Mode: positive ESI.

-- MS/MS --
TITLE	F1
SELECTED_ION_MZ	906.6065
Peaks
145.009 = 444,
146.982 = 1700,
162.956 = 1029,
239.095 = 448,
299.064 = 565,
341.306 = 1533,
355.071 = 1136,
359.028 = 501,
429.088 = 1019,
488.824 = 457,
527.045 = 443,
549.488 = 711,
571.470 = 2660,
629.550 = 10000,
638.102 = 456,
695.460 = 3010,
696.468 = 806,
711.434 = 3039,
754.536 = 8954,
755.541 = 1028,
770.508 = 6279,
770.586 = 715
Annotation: Ion formula probably C47H89NO13P+. Likely class: Glycerophospholipids. Elutes at 428 s. CE 21.
Fragment ions: 770.508: C42H75O10P+• | 696.468: C38H66NO10+ | 695.460: C38H65NO10+• | 629.550: C41H73O4+ | 549.488: C35H65O4+ | 341.306: C21H41O3+

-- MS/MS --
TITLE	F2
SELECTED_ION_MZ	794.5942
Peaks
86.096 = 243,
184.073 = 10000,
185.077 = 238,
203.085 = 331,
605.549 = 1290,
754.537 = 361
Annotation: Ion formula probably C42H85NO10P+. Likely class: Glycerophospholipids. Elutes at 431 s. CE 21.
Fragment ions: 605.549: C39H73O4+ loss of C3H12NO6P | 184.073: C5H15NO4P+

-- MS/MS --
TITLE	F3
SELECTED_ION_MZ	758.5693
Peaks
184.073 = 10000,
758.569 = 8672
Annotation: Ion C42H81NO8P+, likely [M+H]+ of C42H80NO8P; structure open. Likely class: Glycerophospholipids. Elutes at 435 s. CE 21.
Fragment ions: 758.569: C42H81NO8P+ precursor | 184.073: C5H15NO4P+

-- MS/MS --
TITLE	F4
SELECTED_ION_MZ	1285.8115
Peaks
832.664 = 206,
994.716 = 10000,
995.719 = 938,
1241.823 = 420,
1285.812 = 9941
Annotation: Ion C65H118N2NaO21+, likely [M+Na]+ of C65H118N2O21; structure open. Likely class: Sphingolipids. Elutes at 430 s. CE 21.
Candidates for C65H118N2O21 [M+Na]+, with the chance of each: GM3 d18:1/24:1, CCCCCCCCC=CCCCCCCCCCCCCCC(=O)NC(COC1OC(CO)C(OC2OC(CO)C(O)C(OC3(C(=O)O)CC(O)C(NC(C)=O)C(C(O)C(O)CO)O3)C2O)C(O)C1O)C(O)C=CCCCCCCCCCCCCC (19%) | CCCCCC=CC=CCCCCCCCCCCCCC(=O)NC(COC1OC(CO)C(OC2OC(CO)C(O)C(OC3(C(=O)O)CC(O)C(NC(C)=O)C(C(O)C(O)CO)O3)C2O)C(O)C1O)C(O)CCCCCCCCCCCCCCCCC (6%) | CCCCCCC=CCCCCCCCCCC(=O)NC(COC1OC(CO)C(OC2OC(CO)C(O)C(OC3(C(=O)O)CC(O)C(NC(C)=O)C(C(O)C(O)CO)O3)C2O)C(O)C1O)C(O)C=CCCCCCCCCCCCCCCCCCCC (5%) | other (70%)
Fragment ions: 1285.812: C65H118N2NaO21+ precursor | 1241.823: C64H118N2NaO19+ loss of CO2

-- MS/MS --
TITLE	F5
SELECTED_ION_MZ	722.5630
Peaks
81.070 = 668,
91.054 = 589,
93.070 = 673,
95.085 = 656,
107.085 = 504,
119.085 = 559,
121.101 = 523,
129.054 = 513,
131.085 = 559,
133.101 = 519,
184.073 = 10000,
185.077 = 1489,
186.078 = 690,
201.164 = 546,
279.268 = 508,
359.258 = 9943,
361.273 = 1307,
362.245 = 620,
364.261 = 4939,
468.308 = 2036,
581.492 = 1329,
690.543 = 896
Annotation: Ion formula probably C39H79NO8P+. The selected precursor is its M+2 isotope peak. The spectrum may be mixed. Elutes at 427 s. CE 21.

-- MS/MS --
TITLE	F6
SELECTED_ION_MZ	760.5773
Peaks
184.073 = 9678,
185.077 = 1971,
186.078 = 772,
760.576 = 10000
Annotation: Probably PC 34:2, C42H80NO8P, as [M+H]+. The selected precursor is its M+2 isotope peak. Elutes at 427 s. CE 21.

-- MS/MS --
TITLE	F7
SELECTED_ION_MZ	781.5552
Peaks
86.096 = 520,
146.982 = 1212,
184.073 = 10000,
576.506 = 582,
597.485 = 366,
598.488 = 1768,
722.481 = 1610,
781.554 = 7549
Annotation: Composition C42H80NNaO8P+; not identified further. Likely class: Glycerophospholipids. The selected precursor is its M+1 isotope peak. Elutes at 430 s. CE 21.

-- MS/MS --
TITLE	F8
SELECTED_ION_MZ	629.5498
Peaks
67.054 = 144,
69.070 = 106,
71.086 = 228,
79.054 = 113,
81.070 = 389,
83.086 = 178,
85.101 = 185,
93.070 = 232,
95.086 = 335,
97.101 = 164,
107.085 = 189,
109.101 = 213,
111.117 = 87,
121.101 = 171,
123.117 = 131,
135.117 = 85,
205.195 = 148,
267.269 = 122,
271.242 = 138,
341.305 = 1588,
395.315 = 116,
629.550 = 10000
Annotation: Ion formula probably C41H73O4+. Elutes at 426 s. CE 21.
Fragment ions: 629.550: C41H73O4+ precursor | 395.315: C24H43O4+ | 341.305: C21H41O3+ | 271.242: C20H31+ | 267.269: C18H35O+ | 205.195: C15H25+ | 135.117: C10H15+ | 123.117: C9H15+ | 121.101: C9H13+ | 111.117: C8H15+ | 109.101: C8H13+ | 107.085: C8H11+ | 97.101: C7H13+ | 95.086: C7H11+ | 93.070: C7H9+ | 85.101: C6H13+ | 83.086: C6H11+ | 81.070: C6H9+ | 79.054: C6H7+ | 71.086: C5H11+ | 69.070: C5H9+ | 67.054: C5H7+

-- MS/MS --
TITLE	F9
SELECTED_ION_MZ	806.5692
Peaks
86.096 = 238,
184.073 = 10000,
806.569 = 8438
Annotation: Ion C46H81NO8P+, likely [M+H]+ of C46H80NO8P; structure open. Likely class: Glycerophospholipids. Elutes at 429 s. CE 21.
Fragment ions: 806.569: C46H81NO8P+ precursor | 184.073: C5H15NO4P+

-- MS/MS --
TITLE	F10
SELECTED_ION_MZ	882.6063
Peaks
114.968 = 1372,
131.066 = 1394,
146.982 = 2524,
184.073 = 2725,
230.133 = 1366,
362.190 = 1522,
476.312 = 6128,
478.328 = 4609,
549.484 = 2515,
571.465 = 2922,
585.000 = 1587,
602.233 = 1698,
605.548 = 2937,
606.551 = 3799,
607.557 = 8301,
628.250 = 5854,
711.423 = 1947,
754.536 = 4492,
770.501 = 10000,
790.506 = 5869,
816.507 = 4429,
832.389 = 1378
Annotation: Composition C45H89NO13P+; not identified further. This ion alone may not settle the call. Elutes at 425 s. CE 21.

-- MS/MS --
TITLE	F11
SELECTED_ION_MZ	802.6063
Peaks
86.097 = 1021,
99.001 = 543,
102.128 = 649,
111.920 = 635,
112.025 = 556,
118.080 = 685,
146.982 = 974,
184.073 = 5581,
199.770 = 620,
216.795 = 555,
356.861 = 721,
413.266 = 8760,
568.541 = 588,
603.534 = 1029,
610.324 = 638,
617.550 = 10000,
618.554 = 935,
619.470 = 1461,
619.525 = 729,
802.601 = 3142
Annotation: No formula scored well. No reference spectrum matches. Elutes at 434 s. CE 21.

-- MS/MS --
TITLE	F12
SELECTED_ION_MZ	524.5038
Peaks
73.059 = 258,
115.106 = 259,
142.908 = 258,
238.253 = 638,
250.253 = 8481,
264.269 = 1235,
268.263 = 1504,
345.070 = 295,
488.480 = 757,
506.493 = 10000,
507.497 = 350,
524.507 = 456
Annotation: Tentatively the lipid Cer 33:1;O2 (C33H65NO3, [M+H]+). Elutes at 431 s. CE 21.
Fragment ions: 524.507: C33H66NO3+ precursor | 506.493: C33H64NO2+ loss of H2O | 268.263: C17H34NO+ | 264.269: C18H34N+ | 250.253: C17H32N+ | 238.253: C16H32N+

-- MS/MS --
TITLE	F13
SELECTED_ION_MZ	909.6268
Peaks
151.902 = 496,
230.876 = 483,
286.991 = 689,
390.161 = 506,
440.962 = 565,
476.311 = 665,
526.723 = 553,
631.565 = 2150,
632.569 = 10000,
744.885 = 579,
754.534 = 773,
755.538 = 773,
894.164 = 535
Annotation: Composition C47H91NO13P+; not identified further. The selected precursor is its M+1 isotope peak. Elutes at 431 s. CE 21.

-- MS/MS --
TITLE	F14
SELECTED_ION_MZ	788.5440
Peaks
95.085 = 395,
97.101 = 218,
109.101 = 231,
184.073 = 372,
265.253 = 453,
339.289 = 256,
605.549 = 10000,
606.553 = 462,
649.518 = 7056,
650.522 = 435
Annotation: Ion C42H79NO10P+, likely [M+H]+ of C42H78NO10P; structure open. Likely class: Glycerophospholipids. Elutes at 430 s. CE 21.
Fragment ions: 605.549: C39H73O4+ loss of C3H6NO6P | 265.253: C18H33O+

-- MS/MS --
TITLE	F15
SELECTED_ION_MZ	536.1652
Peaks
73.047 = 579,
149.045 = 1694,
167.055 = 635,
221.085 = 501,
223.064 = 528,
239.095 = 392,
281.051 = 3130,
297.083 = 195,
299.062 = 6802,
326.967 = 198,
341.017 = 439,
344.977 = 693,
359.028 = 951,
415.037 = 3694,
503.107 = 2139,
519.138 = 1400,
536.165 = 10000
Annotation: Mass differences fit NH3 to 519.138. No formula scored well. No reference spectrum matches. Elutes at 434 s. CE 21.

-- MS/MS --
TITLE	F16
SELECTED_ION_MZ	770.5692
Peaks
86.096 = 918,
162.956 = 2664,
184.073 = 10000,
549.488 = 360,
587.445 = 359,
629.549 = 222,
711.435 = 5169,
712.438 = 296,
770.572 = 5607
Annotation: Ion formula probably C43H81NO8P+. The spectrum may be mixed. Elutes at 426 s. CE 21.
Fragment ions: 770.572: C43H81NO8P+ precursor | 184.073: C5H15NO4P+ | 86.096: C5H12N+

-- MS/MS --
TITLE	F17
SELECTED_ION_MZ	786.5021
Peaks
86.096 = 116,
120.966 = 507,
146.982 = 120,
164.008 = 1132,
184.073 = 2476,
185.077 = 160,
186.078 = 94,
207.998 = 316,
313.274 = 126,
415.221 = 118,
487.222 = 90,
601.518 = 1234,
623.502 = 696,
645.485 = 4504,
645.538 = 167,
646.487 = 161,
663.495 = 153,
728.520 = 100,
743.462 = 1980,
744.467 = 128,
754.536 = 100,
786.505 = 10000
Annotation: Composition C43H74NNaO8P+; not identified further. Likely class: Glycerophospholipids. A better scan would help confirm this. Elutes at 427 s. CE 21.
Fragment ions: 786.505: C43H74NNaO8P+ precursor | 743.462: C41H69NaO8P+ loss of C2H5N | 645.485: C41H66NaO4+ loss of C2H8NO4P | 207.998: C3H8NNaO6P+ | 164.008: C2H8NNaO4P+

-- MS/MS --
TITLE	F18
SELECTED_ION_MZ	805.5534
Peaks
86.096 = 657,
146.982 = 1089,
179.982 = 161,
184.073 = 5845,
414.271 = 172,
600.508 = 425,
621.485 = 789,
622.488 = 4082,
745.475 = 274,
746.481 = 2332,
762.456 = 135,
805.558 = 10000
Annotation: Composition C44H80NNaO8P+; not identified further. Likely class: Glycerophospholipids. The selected precursor is its M+1 isotope peak. Elutes at 434 s. CE 21.

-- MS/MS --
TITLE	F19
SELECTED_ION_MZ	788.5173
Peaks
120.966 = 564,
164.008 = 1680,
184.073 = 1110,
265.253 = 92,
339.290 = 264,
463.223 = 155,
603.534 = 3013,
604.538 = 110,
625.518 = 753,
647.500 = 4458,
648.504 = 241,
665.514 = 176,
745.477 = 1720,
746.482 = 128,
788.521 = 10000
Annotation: Ion formula probably C43H76NNaO8P+. Likely class: Glycerophospholipids. Elutes at 433 s. CE 21.
Fragment ions: 788.521: C43H76NNaO8P+ precursor | 745.477: C41H71NaO8P+ loss of C2H5N | 647.500: C41H68NaO4+ loss of C2H8NO4P | 339.290: C21H39O3+ | 164.008: C2H8NNaO4P+

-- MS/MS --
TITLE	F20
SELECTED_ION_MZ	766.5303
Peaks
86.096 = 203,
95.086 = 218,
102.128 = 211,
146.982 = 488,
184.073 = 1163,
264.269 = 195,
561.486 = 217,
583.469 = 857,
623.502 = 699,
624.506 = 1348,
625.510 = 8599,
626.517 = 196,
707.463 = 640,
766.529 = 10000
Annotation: Ion formula probably C39H76NO13+. The call may need more than this one scan. Elutes at 426 s. CE 21.

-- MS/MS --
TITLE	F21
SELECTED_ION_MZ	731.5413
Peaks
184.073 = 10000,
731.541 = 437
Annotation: Composition C40H77NO8P+; not identified further. Likely class: Glycerophospholipids. The selected precursor is its M+1 isotope peak. Elutes at 428 s. CE 21.

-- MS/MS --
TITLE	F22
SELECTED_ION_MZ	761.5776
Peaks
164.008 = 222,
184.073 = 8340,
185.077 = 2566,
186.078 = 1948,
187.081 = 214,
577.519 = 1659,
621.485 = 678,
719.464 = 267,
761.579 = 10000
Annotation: Ion formula probably C41H82N2O8P+. This ion alone may not settle the call. Elutes at 429 s. CE 21.
Fragment ions: 761.579: C41H82N2O8P+ precursor | 621.485: C34H70O7P+ loss of C7H12N2O | 577.519: C37H69O4+ loss of C4H13N2O4P | 184.073: C5H15NO4P+

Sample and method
Species: Homo sapiens; human cytomegalovirus
Acquired on: Thermo Orbitrap Exploris 240
Method: positive mode, reversed phase C18
Strain: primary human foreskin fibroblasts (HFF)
Time: 72 hours post infection
Treatment: HCMV infection with vehicle (water)
Material: cultured primary fibroblast cells
This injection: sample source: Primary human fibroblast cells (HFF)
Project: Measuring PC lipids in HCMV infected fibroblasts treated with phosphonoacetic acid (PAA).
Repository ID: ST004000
